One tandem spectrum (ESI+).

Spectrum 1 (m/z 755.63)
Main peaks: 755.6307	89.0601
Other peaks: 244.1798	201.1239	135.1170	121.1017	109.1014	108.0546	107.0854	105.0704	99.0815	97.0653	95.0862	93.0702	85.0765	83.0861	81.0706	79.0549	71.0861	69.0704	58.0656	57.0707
Low-mass fragments fit 135.1170 C10H15+, 109.1014 C8H13+, 107.0854 C8H11+, 105.0704 C8H9+, 97.0653 C6H9O+, 95.0862 C7H11+, 93.0702 C7H9+, 89.0601 C4H9O2+, 85.0765 C4H9N2+, 83.0861 C6H11+, 71.0861 C5H11+, 69.0704 C5H9+, 58.0656 C3H8N+. Formula: undetermined. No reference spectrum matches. Elutes at 10.6 min.

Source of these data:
Organism: Euphorbiaceae
Instrument: Q-Exactive Plus
Preparation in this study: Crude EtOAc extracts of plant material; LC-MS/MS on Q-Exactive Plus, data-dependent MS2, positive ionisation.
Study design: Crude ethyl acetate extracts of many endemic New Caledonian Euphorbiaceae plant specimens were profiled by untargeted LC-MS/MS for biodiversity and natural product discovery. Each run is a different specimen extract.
Material: plant crude extract
Setting: New Caledonia
Extract: ethyl acetate
Method: Q-Exactive Plus, ddMS2, positive mode
Data set: New Caledonian Euphorbiaceae part2
